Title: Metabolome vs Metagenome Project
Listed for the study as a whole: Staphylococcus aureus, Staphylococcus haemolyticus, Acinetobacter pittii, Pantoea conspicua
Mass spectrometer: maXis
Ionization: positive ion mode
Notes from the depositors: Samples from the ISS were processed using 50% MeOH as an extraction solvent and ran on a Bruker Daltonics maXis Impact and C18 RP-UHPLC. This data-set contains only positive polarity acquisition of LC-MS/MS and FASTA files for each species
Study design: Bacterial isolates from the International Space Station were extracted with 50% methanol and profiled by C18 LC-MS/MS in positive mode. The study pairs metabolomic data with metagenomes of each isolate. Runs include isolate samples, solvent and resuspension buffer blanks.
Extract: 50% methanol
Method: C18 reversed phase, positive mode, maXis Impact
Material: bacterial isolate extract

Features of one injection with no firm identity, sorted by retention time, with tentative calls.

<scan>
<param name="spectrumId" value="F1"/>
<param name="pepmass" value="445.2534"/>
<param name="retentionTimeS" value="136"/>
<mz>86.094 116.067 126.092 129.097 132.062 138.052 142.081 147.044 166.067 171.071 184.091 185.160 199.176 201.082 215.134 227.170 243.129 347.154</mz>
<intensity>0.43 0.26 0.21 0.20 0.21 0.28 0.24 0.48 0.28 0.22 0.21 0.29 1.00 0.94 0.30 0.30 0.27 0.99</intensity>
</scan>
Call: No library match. No formula scored well. Low-mass fragments fit 126.092 C7H12NO+.

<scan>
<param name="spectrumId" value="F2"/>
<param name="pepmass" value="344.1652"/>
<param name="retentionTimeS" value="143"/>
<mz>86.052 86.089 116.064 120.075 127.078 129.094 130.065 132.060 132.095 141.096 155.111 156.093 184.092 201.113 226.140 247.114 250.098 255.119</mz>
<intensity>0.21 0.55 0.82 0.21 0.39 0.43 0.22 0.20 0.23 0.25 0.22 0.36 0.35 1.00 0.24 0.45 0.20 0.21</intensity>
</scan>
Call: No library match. No formula scored well. Low-mass fragments fit 130.065 C9H8N+. Often a marker: 130.065 (indole methylene); isomers are possible.

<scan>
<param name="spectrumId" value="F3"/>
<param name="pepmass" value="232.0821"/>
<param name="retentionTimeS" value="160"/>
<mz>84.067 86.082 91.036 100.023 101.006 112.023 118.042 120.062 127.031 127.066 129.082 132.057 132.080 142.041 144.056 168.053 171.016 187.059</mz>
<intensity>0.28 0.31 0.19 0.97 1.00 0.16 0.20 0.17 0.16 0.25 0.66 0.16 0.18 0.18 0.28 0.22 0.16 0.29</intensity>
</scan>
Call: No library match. No formula scored well.

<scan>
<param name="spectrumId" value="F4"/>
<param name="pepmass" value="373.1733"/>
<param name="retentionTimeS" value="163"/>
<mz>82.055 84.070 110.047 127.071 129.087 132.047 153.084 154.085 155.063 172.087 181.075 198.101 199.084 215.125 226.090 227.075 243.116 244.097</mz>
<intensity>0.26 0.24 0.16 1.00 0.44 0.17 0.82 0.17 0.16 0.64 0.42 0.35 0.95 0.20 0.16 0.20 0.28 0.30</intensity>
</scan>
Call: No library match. No formula scored well.

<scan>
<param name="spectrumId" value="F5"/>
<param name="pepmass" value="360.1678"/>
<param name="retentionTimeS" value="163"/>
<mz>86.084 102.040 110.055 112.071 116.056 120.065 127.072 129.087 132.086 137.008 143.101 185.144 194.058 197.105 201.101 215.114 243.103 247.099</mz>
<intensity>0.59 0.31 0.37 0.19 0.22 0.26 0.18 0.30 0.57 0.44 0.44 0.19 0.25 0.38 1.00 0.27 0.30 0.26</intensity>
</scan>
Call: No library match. No formula scored well. Low-mass fragments fit 120.065 C4H10NO3+.

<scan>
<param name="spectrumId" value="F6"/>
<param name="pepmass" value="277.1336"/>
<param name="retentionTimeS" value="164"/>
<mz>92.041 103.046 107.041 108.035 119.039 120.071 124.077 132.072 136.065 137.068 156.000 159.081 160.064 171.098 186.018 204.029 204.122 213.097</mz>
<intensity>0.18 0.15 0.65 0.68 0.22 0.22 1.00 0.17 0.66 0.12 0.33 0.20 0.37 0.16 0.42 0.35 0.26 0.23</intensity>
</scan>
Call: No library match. No formula scored well.

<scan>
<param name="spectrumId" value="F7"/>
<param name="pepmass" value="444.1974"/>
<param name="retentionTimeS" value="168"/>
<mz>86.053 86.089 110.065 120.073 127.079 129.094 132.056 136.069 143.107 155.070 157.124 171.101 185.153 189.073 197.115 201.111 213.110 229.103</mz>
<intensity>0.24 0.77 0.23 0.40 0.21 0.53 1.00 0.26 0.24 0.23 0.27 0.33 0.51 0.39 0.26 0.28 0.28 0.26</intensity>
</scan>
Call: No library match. No formula scored well. Low-mass fragments fit 155.070 C8H11O3+.

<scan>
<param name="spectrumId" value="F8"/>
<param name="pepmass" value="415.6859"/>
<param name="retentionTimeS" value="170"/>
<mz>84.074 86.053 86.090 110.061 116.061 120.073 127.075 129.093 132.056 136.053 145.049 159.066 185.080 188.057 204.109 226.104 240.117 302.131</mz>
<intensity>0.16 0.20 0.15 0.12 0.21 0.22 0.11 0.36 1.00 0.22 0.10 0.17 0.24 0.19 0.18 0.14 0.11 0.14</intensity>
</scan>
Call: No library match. No formula scored well. Low-mass fragments fit 127.075 C7H11O2+, 110.061 C6H8NO+.

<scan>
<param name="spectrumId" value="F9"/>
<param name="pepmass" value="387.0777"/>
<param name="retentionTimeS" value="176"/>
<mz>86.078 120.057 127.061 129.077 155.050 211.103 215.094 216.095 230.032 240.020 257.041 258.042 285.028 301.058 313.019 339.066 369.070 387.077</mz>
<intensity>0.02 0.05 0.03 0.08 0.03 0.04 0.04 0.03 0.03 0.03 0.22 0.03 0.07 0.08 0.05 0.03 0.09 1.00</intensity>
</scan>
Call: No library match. Formula candidates: C16H14F3N2O6+ (90% of fragment height).

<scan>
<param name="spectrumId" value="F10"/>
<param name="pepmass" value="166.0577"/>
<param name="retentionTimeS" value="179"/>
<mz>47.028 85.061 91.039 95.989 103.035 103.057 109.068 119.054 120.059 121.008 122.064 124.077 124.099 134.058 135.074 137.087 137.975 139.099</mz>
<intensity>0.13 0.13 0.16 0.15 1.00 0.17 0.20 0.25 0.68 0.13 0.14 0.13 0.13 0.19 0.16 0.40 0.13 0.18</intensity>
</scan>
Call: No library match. No formula scored well. Low-mass fragments fit 91.039 C3H7O3+.

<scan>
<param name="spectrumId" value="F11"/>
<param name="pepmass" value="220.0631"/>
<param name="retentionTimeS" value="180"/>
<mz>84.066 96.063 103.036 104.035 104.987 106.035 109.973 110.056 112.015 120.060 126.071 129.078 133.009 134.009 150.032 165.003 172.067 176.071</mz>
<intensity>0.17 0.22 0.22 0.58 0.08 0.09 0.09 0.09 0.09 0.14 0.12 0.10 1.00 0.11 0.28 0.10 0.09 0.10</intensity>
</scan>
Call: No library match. No formula scored well. Low-mass fragments fit 104.035 C3H6NO3+.

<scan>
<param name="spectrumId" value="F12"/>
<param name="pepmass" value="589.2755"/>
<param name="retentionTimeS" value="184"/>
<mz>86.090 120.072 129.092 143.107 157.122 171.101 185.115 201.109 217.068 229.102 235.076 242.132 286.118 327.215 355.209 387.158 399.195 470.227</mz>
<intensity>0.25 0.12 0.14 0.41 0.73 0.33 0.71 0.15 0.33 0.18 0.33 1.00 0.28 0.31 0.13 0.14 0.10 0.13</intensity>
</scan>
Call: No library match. No formula scored well. Low-mass fragments fit 157.122 C9H17O2+, 143.107 C8H15O2+.

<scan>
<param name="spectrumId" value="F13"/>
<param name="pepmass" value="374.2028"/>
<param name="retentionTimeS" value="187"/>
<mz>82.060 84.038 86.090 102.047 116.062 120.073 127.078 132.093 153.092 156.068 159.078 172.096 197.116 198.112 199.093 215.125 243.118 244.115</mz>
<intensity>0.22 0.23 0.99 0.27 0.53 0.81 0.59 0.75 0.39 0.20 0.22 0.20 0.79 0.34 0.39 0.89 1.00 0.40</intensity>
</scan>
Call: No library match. No formula scored well. Low-mass fragments fit 153.092 C9H13O2+.

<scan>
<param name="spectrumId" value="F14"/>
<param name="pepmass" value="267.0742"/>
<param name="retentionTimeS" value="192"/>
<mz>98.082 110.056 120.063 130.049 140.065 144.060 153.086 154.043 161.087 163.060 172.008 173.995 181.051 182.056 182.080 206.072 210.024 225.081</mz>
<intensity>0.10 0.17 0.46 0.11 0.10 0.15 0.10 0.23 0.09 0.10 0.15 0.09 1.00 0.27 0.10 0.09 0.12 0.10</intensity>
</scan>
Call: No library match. No formula scored well. Low-mass fragments fit 130.049 C5H8NO3+.

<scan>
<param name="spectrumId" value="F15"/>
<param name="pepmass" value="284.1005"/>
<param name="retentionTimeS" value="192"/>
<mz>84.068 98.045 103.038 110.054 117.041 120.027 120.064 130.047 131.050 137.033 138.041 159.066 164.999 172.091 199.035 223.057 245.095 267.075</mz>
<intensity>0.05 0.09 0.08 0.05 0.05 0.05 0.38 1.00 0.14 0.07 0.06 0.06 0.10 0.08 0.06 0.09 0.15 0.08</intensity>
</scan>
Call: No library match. No formula scored well. Low-mass fragments fit 103.038 C4H7O3+.

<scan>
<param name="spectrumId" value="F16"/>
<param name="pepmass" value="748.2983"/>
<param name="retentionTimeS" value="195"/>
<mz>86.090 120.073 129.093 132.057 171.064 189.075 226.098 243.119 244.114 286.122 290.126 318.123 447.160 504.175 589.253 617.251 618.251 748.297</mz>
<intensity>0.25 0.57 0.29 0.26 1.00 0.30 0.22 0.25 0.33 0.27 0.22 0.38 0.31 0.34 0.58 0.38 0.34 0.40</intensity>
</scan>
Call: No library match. No formula scored well.

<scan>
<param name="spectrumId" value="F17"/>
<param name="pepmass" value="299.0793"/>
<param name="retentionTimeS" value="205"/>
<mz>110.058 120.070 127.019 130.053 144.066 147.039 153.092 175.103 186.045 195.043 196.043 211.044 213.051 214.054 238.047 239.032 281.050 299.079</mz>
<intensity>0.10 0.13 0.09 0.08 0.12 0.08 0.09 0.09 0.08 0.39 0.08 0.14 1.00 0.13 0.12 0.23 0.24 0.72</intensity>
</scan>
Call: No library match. No formula scored well. Low-mass fragments fit 144.066 C6H10NO3+.

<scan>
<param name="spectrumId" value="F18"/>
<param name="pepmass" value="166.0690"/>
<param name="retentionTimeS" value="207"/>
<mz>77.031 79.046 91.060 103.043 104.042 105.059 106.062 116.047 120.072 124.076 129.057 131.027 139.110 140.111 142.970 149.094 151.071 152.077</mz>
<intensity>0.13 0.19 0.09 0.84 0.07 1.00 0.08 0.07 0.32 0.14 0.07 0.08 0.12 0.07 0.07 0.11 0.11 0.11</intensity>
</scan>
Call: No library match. No formula scored well.

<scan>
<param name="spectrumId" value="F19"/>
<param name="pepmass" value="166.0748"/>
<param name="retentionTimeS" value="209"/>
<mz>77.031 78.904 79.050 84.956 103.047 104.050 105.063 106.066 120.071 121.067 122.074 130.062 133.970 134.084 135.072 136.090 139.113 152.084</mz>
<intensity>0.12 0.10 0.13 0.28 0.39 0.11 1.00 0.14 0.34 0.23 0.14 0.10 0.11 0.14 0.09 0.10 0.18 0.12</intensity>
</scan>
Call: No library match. No formula scored well.

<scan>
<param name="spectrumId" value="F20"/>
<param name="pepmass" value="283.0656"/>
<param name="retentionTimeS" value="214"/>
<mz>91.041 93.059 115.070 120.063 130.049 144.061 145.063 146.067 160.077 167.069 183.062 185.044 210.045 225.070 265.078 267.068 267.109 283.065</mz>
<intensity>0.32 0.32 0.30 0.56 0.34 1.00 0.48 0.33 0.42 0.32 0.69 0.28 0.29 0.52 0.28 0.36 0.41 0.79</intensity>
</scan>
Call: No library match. No formula scored well. Low-mass fragments fit 130.049 C5H8NO3+.

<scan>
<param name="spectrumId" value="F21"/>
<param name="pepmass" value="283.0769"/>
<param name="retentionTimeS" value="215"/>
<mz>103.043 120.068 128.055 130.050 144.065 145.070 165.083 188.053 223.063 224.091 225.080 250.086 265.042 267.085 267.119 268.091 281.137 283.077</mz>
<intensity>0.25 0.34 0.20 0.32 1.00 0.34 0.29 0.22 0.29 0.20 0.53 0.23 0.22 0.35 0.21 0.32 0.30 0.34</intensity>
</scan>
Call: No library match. No formula scored well. Low-mass fragments fit 130.050 C5H8NO3+.

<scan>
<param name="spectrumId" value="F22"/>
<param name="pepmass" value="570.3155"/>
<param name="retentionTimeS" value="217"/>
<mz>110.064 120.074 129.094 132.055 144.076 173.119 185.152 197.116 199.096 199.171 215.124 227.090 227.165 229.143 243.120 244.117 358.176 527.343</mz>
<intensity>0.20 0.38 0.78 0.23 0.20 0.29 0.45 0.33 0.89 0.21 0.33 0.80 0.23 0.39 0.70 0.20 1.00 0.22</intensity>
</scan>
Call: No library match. No formula scored well. Low-mass fragments fit 144.076 C5H10N3O2+.

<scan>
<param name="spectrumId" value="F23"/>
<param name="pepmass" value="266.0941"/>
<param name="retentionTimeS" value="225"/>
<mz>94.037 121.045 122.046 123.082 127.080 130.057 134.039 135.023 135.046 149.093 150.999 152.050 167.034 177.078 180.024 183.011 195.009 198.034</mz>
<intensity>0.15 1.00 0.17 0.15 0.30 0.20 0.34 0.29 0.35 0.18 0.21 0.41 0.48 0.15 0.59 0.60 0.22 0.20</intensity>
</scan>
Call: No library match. No formula scored well.

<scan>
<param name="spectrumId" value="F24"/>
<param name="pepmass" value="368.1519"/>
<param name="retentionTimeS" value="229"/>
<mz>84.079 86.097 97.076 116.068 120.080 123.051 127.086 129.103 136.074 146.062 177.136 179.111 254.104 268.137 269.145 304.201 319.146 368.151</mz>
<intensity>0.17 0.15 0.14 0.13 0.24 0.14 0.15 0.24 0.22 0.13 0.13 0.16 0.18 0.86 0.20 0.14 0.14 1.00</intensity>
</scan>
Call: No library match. No formula scored well. Low-mass fragments fit 129.103 C6H13N2O+, 120.080 C8H10N+, 86.097 C5H12N+. Often a marker: 120.080 (phenylalanine immonium), 86.097 (leucine or isoleucine immonium); isomers are possible.

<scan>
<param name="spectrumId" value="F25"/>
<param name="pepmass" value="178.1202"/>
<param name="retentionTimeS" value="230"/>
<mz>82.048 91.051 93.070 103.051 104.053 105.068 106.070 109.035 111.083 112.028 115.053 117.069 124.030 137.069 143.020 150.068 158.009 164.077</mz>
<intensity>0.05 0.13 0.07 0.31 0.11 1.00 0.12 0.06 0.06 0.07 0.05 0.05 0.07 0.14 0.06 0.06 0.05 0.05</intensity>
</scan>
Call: Best ion formula, uncertain: C9H17NNaO+. Confidence 0.53.
